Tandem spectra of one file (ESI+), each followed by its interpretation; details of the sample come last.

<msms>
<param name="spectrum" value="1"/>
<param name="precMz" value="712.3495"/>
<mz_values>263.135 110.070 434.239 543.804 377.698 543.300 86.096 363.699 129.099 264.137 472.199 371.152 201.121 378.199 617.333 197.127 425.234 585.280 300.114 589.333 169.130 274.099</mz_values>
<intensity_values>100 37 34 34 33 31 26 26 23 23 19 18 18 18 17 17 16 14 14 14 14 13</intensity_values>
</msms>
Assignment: Small ions: 86.096 C5H12N+. Possible markers: 86.096 (leucine or isoleucine immonium). Eluted at 3.8 min.

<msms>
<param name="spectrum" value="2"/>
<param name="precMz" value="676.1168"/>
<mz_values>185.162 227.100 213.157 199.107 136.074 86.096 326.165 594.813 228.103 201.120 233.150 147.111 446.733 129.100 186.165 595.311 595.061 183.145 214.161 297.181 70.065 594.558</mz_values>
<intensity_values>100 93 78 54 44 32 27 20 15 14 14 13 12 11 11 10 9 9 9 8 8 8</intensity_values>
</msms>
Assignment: Small ions: 147.111 C6H15N2O2+, 86.096 C5H12N+, 70.065 C4H8N+. Possible markers: 86.096 (leucine or isoleucine immonium). Eluted at 3.9 min.

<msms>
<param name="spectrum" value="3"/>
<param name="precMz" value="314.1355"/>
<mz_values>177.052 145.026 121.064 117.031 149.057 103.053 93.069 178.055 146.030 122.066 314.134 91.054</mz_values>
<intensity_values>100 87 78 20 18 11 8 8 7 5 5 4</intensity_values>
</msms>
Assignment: Ion formula C18H20NO4+; adduct and structure open. A better scan would help confirm this. Some main peaks are unassigned, so the spectrum may be mixed. Eluted at 3.9 min.

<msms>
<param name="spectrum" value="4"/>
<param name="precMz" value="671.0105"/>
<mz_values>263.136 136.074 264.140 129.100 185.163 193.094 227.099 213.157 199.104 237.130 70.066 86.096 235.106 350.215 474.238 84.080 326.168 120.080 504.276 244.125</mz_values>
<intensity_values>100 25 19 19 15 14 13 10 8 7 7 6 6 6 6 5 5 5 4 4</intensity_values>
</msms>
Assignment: Small ions: 86.096 C5H12N+, 84.080 C5H10N+, 70.066 C4H8N+. Eluted at 3.9 min.

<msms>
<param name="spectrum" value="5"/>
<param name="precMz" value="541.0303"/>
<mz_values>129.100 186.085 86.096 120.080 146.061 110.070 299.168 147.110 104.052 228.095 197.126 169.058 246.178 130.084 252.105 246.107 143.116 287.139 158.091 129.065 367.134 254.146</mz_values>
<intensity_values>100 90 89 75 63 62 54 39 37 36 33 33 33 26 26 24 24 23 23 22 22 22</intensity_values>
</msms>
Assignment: Small ions: 86.096 C5H12N+. Possible markers: 86.096 (leucine or isoleucine immonium). Eluted at 4.0 min.

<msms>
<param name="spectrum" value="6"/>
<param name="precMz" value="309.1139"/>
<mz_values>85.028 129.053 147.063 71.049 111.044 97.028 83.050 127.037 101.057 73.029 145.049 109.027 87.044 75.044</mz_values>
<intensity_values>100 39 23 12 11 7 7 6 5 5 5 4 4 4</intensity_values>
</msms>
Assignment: Tentative composition C12H21O9+. A better scan would help confirm this. Eluted at 4.0 min.
Peak assignments: m/z 71.049 C4H7O+; m/z 73.029 C3H5O2+; m/z 75.044 C3H7O2+; m/z 83.050 C5H7O+; m/z 85.028 C4H5O2+; m/z 87.044 C4H7O2+; m/z 97.028 C5H5O2+; m/z 109.027 C6H5O2+; m/z 111.044 C6H7O2+; m/z 145.049 C6H9O4+
Possible structures for C12H22O10 [M+H-H2O]+ (probability): Neohesperidose, CC1OC(OC2C(O)OC(CO)C(O)C2O)C(O)C(O)C1O: 0.23; Robinose, CC1OC(OCC2OC(O)C(O)C(O)C2O)C(O)C(O)C1O: 0.08; beta-Fucp-(1->3)-Glcp, CC1OC(OC2C(O)C(O)OC(CO)C2O)C(O)C(O)C1O: 0.04; not listed: 0.65

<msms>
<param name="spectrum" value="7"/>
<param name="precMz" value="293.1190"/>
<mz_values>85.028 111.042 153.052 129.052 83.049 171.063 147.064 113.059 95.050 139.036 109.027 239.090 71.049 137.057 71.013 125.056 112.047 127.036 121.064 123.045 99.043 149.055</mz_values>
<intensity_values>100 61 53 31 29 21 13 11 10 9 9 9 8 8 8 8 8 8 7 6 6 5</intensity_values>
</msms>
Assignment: Tentative composition C12H21O8+. A better scan would help confirm this. Eluted at 4.0 min.
Peak assignments: m/z 71.013 C3H3O2+; m/z 71.049 C4H7O+; m/z 83.049 C5H7O+; m/z 85.028 C4H5O2+; m/z 95.050 C6H7O+; m/z 99.043 C5H7O2+; m/z 109.027 C6H5O2+; m/z 111.042 C6H7O2+; m/z 113.059 C6H9O2+; m/z 121.064 C8H9O+; m/z 123.045 C7H7O2+; m/z 147.064 C6H11O4+; m/z 239.090 C12H15O5+ (3 H2O lost)

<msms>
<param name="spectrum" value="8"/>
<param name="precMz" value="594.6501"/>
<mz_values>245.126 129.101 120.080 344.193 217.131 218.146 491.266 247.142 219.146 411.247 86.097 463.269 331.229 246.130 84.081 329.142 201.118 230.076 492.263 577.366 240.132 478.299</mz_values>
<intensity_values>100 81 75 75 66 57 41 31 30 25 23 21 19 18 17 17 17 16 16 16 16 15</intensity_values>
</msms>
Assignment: Small ions: 86.097 C5H12N+, 84.081 C5H10N+. Possible markers: 86.097 (leucine or isoleucine immonium), 84.081 (lysine or pipecolate immonium). Eluted at 4.2 min.

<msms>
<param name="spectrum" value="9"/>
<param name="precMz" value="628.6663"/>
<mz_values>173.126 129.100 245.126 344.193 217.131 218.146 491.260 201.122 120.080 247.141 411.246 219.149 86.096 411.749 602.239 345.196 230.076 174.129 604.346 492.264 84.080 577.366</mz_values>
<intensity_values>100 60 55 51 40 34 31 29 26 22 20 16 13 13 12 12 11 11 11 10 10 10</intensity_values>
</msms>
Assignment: Small ions: 86.096 C5H12N+, 84.080 C5H10N+. Eluted at 4.2 min.

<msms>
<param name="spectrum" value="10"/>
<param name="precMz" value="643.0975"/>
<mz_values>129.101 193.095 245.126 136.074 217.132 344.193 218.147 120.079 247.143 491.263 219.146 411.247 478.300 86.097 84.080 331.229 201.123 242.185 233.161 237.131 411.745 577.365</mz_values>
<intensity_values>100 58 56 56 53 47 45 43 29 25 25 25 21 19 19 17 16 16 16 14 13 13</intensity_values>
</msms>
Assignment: Small ions: 86.097 C5H12N+, 84.080 C5H10N+. Possible markers: 86.097 (leucine or isoleucine immonium), 84.080 (lysine or pipecolate immonium). Eluted at 4.2 min.

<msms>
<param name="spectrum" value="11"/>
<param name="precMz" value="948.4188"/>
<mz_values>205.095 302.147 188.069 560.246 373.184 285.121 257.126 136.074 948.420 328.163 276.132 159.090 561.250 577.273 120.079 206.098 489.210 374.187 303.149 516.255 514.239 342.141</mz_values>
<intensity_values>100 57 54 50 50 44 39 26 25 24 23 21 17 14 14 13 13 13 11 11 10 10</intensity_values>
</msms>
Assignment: Tentative composition C49H58N9O11+. Eluted at 4.3 min.
Peak assignments: m/z 120.079 C8H10N+; m/z 159.090 C10H11N2+; m/z 948.420 C49H58N9O11+ precursor

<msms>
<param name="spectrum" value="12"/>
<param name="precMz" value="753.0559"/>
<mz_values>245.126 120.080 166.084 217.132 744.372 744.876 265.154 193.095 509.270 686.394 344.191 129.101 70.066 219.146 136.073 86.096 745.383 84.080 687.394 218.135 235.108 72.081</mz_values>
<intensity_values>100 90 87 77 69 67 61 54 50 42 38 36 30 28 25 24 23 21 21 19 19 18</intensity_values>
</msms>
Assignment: Small ions: 86.096 C5H12N+, 84.080 C5H10N+, 72.081 C4H10N+. Possible markers: 86.096 (leucine or isoleucine immonium), 84.080 (lysine or pipecolate immonium). Eluted at 4.4 min.

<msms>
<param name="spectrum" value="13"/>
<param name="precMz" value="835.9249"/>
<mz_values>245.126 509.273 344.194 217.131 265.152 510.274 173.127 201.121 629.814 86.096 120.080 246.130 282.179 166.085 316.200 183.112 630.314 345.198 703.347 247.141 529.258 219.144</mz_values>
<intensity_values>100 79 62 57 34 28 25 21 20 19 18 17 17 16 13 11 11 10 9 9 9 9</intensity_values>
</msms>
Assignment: Small ions: 86.096 C5H12N+. Possible markers: 86.096 (leucine or isoleucine immonium). Eluted at 4.4 min.

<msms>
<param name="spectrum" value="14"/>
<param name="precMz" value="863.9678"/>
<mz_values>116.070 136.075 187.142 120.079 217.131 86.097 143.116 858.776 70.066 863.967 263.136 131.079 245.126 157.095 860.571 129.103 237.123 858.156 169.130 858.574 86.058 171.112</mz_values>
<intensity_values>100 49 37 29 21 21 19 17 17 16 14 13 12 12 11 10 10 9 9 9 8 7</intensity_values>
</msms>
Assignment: Small ions: 116.070 C5H10NO2+, 86.097 C5H12N+, 86.058 C4H8NO+, 70.066 C4H8N+. Possible markers: 86.097 (leucine or isoleucine immonium), 70.066 (proline immonium). Eluted at 4.4 min.

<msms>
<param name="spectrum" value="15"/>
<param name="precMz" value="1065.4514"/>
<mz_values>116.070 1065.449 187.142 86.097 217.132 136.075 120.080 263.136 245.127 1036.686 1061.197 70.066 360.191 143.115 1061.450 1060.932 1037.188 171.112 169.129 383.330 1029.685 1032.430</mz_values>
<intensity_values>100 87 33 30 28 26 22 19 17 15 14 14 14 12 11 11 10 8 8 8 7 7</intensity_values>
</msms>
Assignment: Small ions: 120.080 C8H10N+, 116.070 C5H10NO2+, 86.097 C5H12N+, 70.066 C4H8N+. Possible markers: 120.080 (phenylalanine immonium), 86.097 (leucine or isoleucine immonium). Eluted at 4.5 min.

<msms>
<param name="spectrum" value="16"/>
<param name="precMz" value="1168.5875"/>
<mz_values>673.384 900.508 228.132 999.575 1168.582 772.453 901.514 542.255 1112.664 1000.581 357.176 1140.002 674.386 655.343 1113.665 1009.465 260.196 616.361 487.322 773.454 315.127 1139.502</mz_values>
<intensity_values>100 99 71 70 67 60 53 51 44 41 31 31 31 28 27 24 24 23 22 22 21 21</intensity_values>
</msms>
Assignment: Unassigned. Eluted at 4.5 min.

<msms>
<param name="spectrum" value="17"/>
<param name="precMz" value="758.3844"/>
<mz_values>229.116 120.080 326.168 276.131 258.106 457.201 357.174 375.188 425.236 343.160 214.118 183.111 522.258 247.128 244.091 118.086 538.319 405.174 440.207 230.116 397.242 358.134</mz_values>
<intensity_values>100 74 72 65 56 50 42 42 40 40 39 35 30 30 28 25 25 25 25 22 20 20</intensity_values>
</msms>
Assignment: Small ions: 118.086 C5H12NO2+. Eluted at 4.7 min.

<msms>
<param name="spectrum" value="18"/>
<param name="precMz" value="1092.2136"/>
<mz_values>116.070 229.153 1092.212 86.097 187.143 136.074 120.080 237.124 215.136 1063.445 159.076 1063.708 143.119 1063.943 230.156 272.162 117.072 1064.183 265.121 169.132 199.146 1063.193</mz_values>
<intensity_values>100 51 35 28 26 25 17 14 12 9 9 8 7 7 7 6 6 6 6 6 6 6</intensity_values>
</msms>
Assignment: Small ions: 116.070 C5H10NO2+, 86.097 C5H12N+. Possible markers: 86.097 (leucine or isoleucine immonium). Eluted at 4.7 min.

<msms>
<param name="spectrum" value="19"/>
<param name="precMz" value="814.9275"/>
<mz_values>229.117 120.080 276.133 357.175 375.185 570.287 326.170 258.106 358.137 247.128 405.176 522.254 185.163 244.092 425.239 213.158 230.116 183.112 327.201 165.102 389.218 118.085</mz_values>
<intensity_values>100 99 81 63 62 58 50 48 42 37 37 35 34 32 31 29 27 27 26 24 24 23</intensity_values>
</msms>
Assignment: Small ions: 120.080 C8H10N+, 118.085 C5H12NO2+. Possible markers: 120.080 (phenylalanine immonium). Eluted at 4.8 min.

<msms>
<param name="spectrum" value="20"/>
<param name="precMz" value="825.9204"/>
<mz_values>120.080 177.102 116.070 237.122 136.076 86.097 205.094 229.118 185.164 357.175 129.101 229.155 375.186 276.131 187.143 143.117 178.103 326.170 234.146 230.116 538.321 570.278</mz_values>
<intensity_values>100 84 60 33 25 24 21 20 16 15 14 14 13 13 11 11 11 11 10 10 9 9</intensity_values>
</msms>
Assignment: Small ions: 116.070 C5H10NO2+, 86.097 C5H12N+. Possible markers: 86.097 (leucine or isoleucine immonium). Eluted at 4.8 min.

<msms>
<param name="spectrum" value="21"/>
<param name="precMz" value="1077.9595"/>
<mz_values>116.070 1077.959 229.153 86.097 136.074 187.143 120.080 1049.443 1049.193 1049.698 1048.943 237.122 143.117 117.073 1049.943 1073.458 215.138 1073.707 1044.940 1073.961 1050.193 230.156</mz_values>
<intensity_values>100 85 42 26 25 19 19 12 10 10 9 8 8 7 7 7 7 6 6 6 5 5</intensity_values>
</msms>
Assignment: Small ions: 116.070 C5H10NO2+, 86.097 C5H12N+. Possible markers: 86.097 (leucine or isoleucine immonium). Eluted at 4.8 min.

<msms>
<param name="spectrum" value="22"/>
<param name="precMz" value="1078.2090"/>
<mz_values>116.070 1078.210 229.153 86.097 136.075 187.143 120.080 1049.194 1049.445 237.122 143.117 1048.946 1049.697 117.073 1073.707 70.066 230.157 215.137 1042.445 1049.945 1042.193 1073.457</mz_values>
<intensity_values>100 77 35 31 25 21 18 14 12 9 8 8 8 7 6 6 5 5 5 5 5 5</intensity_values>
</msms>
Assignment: Small ions: 116.070 C5H10NO2+, 86.097 C5H12N+, 70.066 C4H8N+. Possible markers: 86.097 (leucine or isoleucine immonium). Eluted at 4.8 min.

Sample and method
Species: Solanum tuberosum
Mass spectrometer: maXis
Preparation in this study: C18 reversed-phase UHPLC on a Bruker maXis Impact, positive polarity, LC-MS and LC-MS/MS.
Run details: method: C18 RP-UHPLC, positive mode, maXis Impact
Data set: Food potato 2018
MassIVE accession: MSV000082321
